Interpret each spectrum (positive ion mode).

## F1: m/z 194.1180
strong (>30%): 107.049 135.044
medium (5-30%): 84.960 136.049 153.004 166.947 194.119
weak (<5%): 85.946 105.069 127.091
Composition C11H16NO2+; not identified further. A better scan would help confirm this. Estimated probability 0.98. Retention 0.9 min.
Ranked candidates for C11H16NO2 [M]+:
  (4-carboxyphenyl)methyl-trimethylazanium, C[N+](C)(C)Cc1ccc(C(=O)O)cc1: 24%
  none of these: 76%
Fragment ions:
  107.049 = C7H7O+ loss of C4H9NO
  135.044 = C8H7O2+ loss of C3H9N
  194.119 = precursor

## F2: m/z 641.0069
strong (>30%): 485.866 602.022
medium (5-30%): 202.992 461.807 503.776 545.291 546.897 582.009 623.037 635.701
Likely inorganic or metal-containing ion. Estimated probability 0.65. Retention 1.1 min.

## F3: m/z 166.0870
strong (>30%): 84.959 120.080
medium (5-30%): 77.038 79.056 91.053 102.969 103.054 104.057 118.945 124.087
Tentative composition C9H12NO2+. A better scan would help confirm this. Some main peaks are unassigned, so the spectrum may be mixed. Retention 1.1 min.

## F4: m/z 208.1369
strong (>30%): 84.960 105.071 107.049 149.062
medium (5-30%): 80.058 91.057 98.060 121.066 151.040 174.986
Neutral losses: C3H9N to 149.062. No confident formula. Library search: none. Retention 2.3 min.

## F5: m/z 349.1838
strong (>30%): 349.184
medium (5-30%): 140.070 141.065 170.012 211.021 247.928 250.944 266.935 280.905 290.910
Tentative composition C18H23F2N4O+. A better scan would help confirm this. Retention 2.5 min.

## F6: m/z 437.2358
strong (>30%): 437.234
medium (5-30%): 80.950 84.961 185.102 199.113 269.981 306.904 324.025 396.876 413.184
Tentative composition C19H34N4NaO6+. This ion alone may not settle the call. Retention 2.6 min.

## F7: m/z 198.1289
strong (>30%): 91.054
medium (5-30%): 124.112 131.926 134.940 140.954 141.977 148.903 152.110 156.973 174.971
Composition C14H16N+; not identified further. A better scan would help confirm this. Estimated probability 0.96. Retention 2.7 min.
Fragment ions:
  91.054 = C7H7+

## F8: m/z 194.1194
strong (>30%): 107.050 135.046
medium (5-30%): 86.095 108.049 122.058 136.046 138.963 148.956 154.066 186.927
Neutral losses: C3H9N to 135.046. Fragments with one fitting formula: 107.050 C7H7O+. No confident formula. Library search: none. Retention 2.8 min.

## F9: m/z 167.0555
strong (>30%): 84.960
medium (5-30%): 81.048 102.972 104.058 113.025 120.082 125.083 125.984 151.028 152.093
Neutral losses: 3 H2O to 113.025. No confident formula. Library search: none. Retention 2.9 min.

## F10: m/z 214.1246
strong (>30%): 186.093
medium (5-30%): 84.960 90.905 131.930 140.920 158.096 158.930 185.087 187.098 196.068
Neutral losses: C2H4 to 186.093. No confident formula. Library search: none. Retention 2.9 min.

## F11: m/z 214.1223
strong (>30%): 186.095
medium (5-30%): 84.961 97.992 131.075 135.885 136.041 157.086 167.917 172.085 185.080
Composition C14H16NO+; not identified further. A better scan would help confirm this. Some main peaks are unassigned, so the spectrum may be mixed. Retention 3.0 min.

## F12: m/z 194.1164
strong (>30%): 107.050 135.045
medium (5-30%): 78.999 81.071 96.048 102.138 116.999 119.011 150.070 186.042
Composition C11H16NO2+; not identified further. A better scan would help confirm this. Retention 3.0 min.

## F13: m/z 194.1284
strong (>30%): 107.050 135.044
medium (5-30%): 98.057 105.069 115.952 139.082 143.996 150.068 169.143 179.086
Tentative composition C10H16N3O+. This spectrum alone may not be enough to confirm it. Retention 3.2 min.

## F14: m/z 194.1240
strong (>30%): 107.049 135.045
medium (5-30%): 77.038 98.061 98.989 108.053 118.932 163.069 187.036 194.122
No confident formula. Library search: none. Retention 3.3 min.

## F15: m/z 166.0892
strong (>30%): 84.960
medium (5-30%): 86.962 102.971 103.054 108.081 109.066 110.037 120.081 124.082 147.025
No confident formula. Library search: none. Retention 3.3 min.

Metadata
Acquired on: maXis
Run type: blank
Method: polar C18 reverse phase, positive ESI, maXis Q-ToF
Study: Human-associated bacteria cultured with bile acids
